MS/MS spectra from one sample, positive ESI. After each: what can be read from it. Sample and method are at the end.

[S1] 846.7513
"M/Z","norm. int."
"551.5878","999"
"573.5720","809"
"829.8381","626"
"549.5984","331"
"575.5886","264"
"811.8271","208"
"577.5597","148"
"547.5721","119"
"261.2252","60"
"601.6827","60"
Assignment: Composition C53H100NO6+; not identified further. A better scan would help confirm this. It comes off at 27.5 min.

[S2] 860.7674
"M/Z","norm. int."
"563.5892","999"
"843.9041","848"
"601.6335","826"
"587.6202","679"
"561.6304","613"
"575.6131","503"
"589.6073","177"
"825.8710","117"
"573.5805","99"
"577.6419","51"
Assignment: Tentative composition C54H102NO6+. It comes off at 27.5 min.

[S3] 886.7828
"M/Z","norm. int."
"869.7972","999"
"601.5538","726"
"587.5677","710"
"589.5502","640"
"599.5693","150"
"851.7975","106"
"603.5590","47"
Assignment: Tentative composition C56H104NO6+. A better scan would help confirm this. It comes off at 27.5 min.

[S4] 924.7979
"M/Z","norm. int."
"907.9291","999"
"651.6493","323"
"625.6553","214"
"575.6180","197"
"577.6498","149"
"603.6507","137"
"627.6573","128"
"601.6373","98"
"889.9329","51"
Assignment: Tentative composition C59H106NO6+. It comes off at 27.6 min.

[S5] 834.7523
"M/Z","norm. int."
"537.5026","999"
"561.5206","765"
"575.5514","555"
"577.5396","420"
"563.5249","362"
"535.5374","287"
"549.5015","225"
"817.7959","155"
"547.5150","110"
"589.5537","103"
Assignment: Tentative composition C52H100NO6+. It comes off at 27.6 min.

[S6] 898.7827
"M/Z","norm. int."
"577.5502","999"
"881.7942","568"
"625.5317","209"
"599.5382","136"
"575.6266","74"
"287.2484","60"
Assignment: Tentative composition C57H104NO6+. It comes off at 27.6 min.

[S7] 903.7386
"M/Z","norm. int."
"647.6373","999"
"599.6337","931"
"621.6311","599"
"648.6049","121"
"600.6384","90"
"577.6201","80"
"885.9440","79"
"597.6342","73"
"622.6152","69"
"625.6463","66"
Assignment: Composition C57H100NaO6+; not identified further. A better scan would help confirm this. It comes off at 27.6 min.

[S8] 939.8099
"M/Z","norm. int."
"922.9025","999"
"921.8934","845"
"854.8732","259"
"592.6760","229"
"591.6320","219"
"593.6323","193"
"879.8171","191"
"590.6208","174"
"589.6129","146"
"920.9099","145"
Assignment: Tentative composition C59H107N2O6+. Another ion of the same compound would help confirm this. It comes off at 27.7 min.

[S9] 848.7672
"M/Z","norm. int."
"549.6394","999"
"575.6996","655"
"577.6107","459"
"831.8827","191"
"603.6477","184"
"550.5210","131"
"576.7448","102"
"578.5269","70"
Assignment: Composition C53H102NO6+; not identified further. A better scan would help confirm this. It comes off at 27.7 min.

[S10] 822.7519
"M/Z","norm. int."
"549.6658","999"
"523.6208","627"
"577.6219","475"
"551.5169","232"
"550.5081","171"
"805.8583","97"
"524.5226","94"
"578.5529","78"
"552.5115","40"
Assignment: Composition C51H100NO6+; not identified further. A better scan would help confirm this. It comes off at 27.7 min.

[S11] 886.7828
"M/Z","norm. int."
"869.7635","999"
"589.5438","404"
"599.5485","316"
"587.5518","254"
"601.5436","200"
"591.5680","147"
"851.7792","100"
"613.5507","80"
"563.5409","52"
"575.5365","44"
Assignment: Tentative composition C56H104NO6+. It comes off at 27.7 min.

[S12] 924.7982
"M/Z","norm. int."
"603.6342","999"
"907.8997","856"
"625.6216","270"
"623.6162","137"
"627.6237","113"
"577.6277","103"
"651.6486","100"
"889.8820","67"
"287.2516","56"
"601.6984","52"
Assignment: Composition C59H106NO6+; not identified further. A better scan would help confirm this. It comes off at 27.7 min.

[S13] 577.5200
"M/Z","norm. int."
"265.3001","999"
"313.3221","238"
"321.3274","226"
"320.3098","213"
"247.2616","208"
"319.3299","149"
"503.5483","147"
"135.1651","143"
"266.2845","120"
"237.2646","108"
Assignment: Composition C37H69O4+; not identified further. A better scan would help confirm this. It comes off at 27.7 min.

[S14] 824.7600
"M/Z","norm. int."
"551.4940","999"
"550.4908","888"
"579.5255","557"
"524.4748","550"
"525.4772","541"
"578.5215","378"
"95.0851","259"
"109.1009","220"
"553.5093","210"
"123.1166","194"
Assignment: Tentative composition C51H100NO6+. The selected precursor is its M+2 isotope peak. It comes off at 27.7 min.

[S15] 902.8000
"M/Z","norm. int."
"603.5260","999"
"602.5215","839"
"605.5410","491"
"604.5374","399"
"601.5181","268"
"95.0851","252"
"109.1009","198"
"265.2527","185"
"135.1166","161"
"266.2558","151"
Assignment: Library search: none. No confident formula. Small ions: 135.1166 C10H15+, 109.1009 C8H13+, 95.0851 C7H11+. It comes off at 27.8 min.

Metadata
Acquired on: LTQ Velos ETD
Sample: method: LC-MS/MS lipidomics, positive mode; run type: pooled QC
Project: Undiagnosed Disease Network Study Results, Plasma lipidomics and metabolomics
